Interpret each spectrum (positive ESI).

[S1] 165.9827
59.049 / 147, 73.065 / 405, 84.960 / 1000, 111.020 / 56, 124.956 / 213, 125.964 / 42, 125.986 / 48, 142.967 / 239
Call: Likely inorganic or metal-containing ion. Estimated probability 0.80. RT 570 s.

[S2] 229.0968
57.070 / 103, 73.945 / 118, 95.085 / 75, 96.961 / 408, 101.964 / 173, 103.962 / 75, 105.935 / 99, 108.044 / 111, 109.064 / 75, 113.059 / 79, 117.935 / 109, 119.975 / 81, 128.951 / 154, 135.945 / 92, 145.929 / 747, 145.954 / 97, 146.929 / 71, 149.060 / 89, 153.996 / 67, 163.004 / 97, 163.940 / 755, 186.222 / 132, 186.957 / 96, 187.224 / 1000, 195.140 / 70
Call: By mass alone: 113.059 C6H9O2+, 109.064 C7H9O+, 108.044 C6H6NO+, 95.085 C7H11+, 57.070 C4H9+. Formula: undetermined. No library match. RT 581 s.

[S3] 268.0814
98.984 / 129, 177.091 / 122 = C11H13O2+ (loss of CHNO4), 179.034 / 90 = C9H7O4+ (loss of C3H7NO2), 195.101 / 181, 223.024 / 1000 = C10H7O6+ (loss of C2H7N), 223.044 / 44
Call: C12H14NO6+; most likely C12H10O6 as [M+NH4]+. No structure assigned. Estimated probability 0.71. RT 570 s.

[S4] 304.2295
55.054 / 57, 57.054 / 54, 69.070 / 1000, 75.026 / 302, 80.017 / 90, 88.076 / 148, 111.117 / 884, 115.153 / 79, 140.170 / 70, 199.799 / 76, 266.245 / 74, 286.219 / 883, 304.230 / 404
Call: Losses from the precursor: H2O to 286.219. By mass alone: 111.117 C8H15+, 88.076 C4H10NO+, 69.070 C5H9+, 55.054 C4H7+. Formula candidates: C16H34NO2S+, score 0.18. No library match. RT 586 s.

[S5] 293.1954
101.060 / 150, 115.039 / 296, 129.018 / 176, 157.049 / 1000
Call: By mass alone: 101.060 C5H9O2+. Formula: undetermined. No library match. RT 565 s.

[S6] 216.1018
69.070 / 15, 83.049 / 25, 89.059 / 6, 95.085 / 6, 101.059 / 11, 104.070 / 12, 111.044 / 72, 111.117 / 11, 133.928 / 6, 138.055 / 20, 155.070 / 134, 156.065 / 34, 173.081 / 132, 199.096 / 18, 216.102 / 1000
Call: Ion formula probably C13H14NO2+. RT 564 s.

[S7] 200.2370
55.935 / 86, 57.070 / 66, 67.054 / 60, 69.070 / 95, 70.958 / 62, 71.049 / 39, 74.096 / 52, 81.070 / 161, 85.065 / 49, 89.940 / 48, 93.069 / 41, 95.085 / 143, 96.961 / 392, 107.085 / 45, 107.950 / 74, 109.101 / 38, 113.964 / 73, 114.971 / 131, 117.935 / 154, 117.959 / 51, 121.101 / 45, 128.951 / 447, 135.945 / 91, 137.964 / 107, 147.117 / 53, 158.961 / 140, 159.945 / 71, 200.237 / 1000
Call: The ion is C13H30N+. A better scan would help confirm this. RT 585 s.

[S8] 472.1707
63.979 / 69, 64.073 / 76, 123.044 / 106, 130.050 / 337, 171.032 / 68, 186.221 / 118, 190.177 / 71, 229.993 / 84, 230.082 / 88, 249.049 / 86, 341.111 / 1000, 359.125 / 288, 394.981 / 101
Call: By mass alone: 130.050 C5H8NO3+, 123.044 C7H7O2+. Formula candidates: C19H32NNaO9P+, score 0.17. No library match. RT 585 s.

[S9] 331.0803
75.026 / 55, 91.054 / 1000 = C7H7+, 98.984 / 520, 124.849 / 53, 149.023 / 646 = C8H5O3+ (loss of C9H10O4), 149.059 / 100 = C9H9O2+ (loss of C8H6O5), 154.062 / 377 = C8H10O3+•, 177.977 / 52, 209.812 / 54, 225.091 / 61 = C15H13O2+ (loss of C2H2O5), 278.951 / 57
Call: The ion is C17H15O7+. A better scan would help confirm this. Estimated probability 0.93. RT 581 s.

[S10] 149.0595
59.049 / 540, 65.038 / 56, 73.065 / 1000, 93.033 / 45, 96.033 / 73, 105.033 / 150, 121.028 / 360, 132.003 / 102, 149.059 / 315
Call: The ion is C9H9O2+. RT 569 s.

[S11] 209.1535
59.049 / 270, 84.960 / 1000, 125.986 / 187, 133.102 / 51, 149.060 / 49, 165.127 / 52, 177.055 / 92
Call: The ion is C13H21O2+. A better scan would help confirm this. Some main peaks are unassigned, so the spectrum may be mixed. RT 582 s.

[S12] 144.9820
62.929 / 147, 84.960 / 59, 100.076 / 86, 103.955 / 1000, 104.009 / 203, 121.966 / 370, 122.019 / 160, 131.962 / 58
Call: Likely inorganic or metal-containing ion. A better scan would help confirm this. Estimated probability 0.78. RT 575 s.

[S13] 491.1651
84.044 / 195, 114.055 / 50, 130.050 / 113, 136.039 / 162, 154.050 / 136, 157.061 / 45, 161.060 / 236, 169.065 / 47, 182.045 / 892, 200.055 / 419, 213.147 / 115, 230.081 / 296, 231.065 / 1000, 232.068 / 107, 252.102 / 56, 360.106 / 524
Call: Formula candidates: C23H27N2O10+, score 0.57. If C23H27N2O10+: assigned ions: 360.106 C18H18NO7+, 252.102 C16H14NO2+, 231.065 C13H11O4+, 230.081 C13H12NO3+, 200.055 C8H10NO5+, 182.045 C8H8NO4+, 169.065 C12H9O+, 161.060 C10H9O2+, 157.061 C6H9N2O3+, 154.050 C7H8NO3+, 136.039 C7H6NO2+, 130.050 C5H8NO3+, 114.055 C5H8NO2+, 84.044 C4H6NO+. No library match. RT 587 s.

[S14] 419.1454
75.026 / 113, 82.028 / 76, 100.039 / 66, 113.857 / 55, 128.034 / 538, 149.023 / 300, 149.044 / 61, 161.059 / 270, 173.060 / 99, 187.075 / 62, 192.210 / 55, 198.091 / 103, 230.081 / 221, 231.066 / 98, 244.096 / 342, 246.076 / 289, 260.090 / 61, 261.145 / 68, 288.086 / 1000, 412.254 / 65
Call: By mass alone: 149.044 C5H9O5+, 128.034 C5H6NO3+, 100.039 C4H6NO2+, 82.028 C4H4NO+. Formula: undetermined. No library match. RT 586 s.

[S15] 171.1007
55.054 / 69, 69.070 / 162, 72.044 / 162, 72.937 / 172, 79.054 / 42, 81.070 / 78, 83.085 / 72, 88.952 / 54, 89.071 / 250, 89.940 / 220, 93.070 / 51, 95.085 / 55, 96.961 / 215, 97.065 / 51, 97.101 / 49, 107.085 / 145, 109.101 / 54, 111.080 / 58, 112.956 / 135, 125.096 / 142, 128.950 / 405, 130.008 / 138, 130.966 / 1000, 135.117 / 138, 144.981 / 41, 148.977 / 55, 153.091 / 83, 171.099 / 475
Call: Losses from the precursor: CH2O2 to 125.096, CH2O2 + H2O to 107.085. By mass alone: 153.091 C9H13O2+, 125.096 C8H13O+, 111.080 C7H11O+, 109.101 C8H13+, 107.085 C8H11+, 97.065 C6H9O+, 95.085 C7H11+, 93.070 C7H9+, 83.085 C6H11+, 81.070 C6H9+, 69.070 C5H9+, 55.054 C4H7+. Formula: undetermined. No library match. RT 572 s.

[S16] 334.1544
107.049 / 281 = C7H7O+, 130.065 / 1000 = C9H8N+, 133.065 / 55 = C9H9O+, 186.221 / 69, 187.112 / 58 = C13H15O+ (loss of C7H5N3O), 200.238 / 172, 285.770 / 55, 285.802 / 51, 292.108 / 49 = C17H14N3O2+ (loss of C3H6)
Call: C20H20N3O2+; most likely C20H19N3O2 as [M+H]+. No structure assigned. Estimated probability 0.87. RT 587 s.

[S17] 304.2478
69.070 / 1000 = C5H9+, 74.047 / 49, 75.026 / 72, 88.075 / 75, 111.117 / 713 = C8H15+ (loss of C8H19NO4), 190.872 / 50, 235.870 / 79, 286.219 / 472
Call: Tentatively 2,2,4-Trimethyl-1,3-pentadienol diisobutyrate, CC(C)C(=O)OCC(C)(C)C(OC(=O)C(C)C)C(C)C or a related isomer (C16H30O4, [M+NH4]+). Estimated probability 0.57. RT 565 s.
Structure candidates for C16H30O4 [M+NH4]+, most likely first: 2,2,4-Trimethyl-1,3-pentadienol diisobutyrate, CC(C)C(=O)OCC(C)(C)C(OC(=O)C(C)C)C(C)C (0.26); none of these (0.74)

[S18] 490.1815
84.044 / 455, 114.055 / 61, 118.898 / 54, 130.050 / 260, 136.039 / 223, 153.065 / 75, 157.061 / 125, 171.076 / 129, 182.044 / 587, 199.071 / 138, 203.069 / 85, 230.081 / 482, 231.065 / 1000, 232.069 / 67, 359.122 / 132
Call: Formula candidates: C23H28N3O9+, score 0.63. The first would be C23H27N3O9 as [M+H]+. If C23H28N3O9+: assigned ions: 359.122 C18H19N2O6+, 231.065 C13H11O4+, 230.081 C13H12NO3+, 199.071 C8H11N2O4+, 182.044 C8H8NO4+, 171.076 C7H11N2O3+, 157.061 C6H9N2O3+, 153.065 C7H9N2O2+, 136.039 C7H6NO2+, 130.050 C5H8NO3+, 114.055 C5H8NO2+, 84.044 C4H6NO+. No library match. RT 576 s.

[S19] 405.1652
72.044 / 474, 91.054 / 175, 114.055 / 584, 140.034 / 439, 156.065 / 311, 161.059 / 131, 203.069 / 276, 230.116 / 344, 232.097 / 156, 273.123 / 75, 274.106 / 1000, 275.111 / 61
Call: By mass alone: 156.065 C7H10NO3+, 140.034 C6H6NO3+, 114.055 C5H8NO2+, 91.054 C7H7+, 72.044 C3H6NO+. Formula: undetermined. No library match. RT 579 s.

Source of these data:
Organisms in the study include: Aspergillaceae sp., Meruliaceae sp.
Mass spectrometer: Q Exactive Plus
Method: reverse phase LC-MS/MS, Q Exactive Plus
Extract: ethanol swab extract
Material: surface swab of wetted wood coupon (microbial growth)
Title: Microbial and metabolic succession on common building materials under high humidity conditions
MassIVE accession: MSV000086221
